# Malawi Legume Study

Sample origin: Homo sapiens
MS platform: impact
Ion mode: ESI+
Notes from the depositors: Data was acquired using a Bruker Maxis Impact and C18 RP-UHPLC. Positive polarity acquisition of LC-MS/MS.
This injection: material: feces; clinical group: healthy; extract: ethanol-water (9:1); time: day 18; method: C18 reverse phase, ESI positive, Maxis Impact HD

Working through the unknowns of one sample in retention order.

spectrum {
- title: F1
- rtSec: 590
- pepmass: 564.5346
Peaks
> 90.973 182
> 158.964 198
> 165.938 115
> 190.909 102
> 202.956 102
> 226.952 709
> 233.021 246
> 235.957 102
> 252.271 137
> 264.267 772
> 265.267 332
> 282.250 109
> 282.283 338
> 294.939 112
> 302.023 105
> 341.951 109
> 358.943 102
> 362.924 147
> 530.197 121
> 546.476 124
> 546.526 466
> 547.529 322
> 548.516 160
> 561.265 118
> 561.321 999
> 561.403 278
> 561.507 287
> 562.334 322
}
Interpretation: Ion formula C36H70NO3+; adduct and structure open. This scan alone may not settle the call. Much of the strong signal is not assigned to this ion.

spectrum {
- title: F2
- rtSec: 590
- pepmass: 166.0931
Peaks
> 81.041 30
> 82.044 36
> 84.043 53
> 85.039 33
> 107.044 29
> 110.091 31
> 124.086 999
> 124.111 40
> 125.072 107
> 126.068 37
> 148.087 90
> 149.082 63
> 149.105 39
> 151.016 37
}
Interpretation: No confident formula. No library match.

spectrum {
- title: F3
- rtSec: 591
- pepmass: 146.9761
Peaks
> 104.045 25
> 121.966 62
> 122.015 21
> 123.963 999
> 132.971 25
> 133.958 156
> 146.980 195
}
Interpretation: Likely inorganic or metal-containing ion.

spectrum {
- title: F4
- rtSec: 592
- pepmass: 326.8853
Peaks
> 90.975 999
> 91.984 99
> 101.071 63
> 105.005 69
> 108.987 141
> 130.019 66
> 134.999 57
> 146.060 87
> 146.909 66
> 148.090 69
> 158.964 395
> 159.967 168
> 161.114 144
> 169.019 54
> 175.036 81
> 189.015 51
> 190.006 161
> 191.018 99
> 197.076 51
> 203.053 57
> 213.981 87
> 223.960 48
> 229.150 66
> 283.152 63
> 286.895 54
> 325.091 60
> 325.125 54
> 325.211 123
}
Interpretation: Likely inorganic or metal-containing ion. This scan alone may not settle the call.

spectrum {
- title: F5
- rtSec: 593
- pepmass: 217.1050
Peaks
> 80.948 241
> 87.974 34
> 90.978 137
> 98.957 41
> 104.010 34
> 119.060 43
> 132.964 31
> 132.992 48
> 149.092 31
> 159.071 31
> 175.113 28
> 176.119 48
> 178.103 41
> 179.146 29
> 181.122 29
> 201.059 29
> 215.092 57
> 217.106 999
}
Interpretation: Likely inorganic or metal-containing ion. This scan alone may not settle the call.

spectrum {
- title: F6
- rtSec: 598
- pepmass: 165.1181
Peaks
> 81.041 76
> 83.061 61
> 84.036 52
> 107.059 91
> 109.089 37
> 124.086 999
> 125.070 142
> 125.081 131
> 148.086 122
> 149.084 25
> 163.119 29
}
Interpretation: No confident formula. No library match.

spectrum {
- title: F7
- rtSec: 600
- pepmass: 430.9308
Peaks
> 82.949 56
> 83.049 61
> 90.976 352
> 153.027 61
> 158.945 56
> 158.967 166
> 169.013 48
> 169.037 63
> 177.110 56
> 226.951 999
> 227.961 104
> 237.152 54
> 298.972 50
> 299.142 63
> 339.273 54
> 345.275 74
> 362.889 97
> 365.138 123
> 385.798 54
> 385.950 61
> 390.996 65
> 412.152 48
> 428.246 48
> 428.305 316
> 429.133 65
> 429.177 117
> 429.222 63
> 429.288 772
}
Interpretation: Likely inorganic or metal-containing ion. This scan alone may not settle the call.

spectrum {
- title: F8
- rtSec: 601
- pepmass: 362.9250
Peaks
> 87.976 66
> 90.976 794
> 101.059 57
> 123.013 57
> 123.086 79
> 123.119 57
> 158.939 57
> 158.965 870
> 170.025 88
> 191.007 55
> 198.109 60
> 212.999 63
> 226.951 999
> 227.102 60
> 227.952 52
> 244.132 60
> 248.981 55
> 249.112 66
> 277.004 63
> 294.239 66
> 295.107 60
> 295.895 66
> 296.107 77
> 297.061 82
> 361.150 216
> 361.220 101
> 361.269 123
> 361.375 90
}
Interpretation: Likely inorganic or metal-containing ion.

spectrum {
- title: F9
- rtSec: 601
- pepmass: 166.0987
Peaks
> 81.042 21
> 84.042 31
> 107.058 16
> 110.060 10
> 124.087 460 <C6H10N3+>
> 125.078 62
> 137.070 12
> 148.091 24
> 149.062 12
> 149.080 10
> 150.066 22 <C7H8N3O+>
> 166.098 999 <C8H12N3O+ precursor>
}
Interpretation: Ion formula probably C8H12N3O+. This scan alone may not settle the call.
Structure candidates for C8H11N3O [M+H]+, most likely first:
N-(2,5-dimethylpyrimidin-4-yl)acetamide, CC(=O)Nc1nc(C)ncc1C (in silico) (0.05)
N-(2,6-dimethylpyrimidin-4-yl)acetamide, CC(=O)Nc1cc(C)nc(C)n1 (in silico) (0.04)
N-(4,6-dimethylpyrimidin-2-yl)acetamide, CC(=O)Nc1nc(C)cc(C)n1 (0.04)
something else (0.87)

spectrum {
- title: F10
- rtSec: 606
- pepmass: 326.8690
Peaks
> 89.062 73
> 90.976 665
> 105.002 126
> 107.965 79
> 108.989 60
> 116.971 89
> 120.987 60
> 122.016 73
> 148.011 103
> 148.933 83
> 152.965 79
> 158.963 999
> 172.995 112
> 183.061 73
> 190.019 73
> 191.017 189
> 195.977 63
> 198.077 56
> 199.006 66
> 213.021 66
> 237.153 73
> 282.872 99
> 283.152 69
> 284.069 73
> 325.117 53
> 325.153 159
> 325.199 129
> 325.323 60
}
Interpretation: Likely inorganic or metal-containing ion. This scan alone may not settle the call.

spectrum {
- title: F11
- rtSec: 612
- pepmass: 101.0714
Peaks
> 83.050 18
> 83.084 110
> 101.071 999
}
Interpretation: Ion formula C4H9N2O+; adduct and structure open. This scan alone may not settle the call.

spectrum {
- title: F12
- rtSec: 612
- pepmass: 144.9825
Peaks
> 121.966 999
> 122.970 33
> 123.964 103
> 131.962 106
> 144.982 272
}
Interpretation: Likely inorganic or metal-containing ion.

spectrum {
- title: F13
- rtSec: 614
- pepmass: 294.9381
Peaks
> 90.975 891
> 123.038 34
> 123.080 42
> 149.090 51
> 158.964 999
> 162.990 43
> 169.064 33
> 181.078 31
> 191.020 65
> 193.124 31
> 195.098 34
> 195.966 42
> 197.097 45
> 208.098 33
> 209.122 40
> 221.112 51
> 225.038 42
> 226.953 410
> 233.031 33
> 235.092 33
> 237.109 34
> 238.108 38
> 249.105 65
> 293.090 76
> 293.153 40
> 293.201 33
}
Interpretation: Likely inorganic or metal-containing ion.

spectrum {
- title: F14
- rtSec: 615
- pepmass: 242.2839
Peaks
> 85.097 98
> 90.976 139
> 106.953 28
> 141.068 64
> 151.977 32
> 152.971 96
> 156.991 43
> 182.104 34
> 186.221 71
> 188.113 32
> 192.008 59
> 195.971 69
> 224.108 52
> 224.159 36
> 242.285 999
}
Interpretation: Ion formula probably C16H36N+. This scan alone may not settle the call.

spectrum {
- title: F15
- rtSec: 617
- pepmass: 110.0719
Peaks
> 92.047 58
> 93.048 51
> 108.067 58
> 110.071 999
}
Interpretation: Ion formula probably C5H8N3+.

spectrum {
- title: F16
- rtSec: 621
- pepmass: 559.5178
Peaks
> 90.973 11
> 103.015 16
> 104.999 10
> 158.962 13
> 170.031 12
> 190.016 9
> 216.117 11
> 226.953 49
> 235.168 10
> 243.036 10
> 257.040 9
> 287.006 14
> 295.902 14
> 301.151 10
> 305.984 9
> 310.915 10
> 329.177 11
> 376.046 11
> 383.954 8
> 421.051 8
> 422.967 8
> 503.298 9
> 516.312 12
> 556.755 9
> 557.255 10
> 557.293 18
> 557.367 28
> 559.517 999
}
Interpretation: Ion formula probably C34H68N2NaO2+. This ion alone may not settle the call.

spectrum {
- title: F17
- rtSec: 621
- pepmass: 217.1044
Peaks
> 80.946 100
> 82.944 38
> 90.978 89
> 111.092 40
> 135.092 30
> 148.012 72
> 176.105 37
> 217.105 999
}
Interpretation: Likely inorganic or metal-containing ion.

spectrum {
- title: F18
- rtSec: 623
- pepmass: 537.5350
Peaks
> 85.102 21
> 87.976 26
> 179.112 24
> 191.018 30
> 211.099 20
> 235.960 21
> 254.249 22
> 263.952 31
> 281.296 232 <C18H37N2+>
> 282.244 32
> 282.280 999 <C18H36NO+>
> 282.798 21
> 283.283 127
> 297.254 21
> 299.305 238 <C18H39N2O+>
> 300.310 47
> 309.325 26
> 325.998 54
> 406.002 27
> 449.216 29
> 469.186 24
> 519.525 21
> 535.284 28
> 535.327 24
> 537.535 754 <C34H69N2O2+ precursor>
}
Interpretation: [M+H]+ of C34H68N2O2; a weak lead is N-[2-(hexadecanoylamino)ethyl]hexadecanamide, CCCCCCCCCCCCCCCC(=O)NCCNC(=O)CCCCCCCCCCCCCCC or something close to it. Class: Fatty Acyls.
Structure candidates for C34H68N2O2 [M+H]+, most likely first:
N-[2-(hexadecanoylamino)ethyl]hexadecanamide, CCCCCCCCCCCCCCCC(=O)NCCNC(=O)CCCCCCCCCCCCCCC (0.65)
something else (0.35)

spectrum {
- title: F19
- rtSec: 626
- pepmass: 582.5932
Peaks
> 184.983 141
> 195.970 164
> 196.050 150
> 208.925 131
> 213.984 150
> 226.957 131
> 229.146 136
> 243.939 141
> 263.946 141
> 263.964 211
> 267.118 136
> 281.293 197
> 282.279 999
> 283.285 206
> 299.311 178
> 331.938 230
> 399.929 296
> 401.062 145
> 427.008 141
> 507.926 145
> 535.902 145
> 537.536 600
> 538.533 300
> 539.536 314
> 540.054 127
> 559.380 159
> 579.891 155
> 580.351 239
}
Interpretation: Ion formula probably C36H76N3O2+. This scan alone may not settle the call.
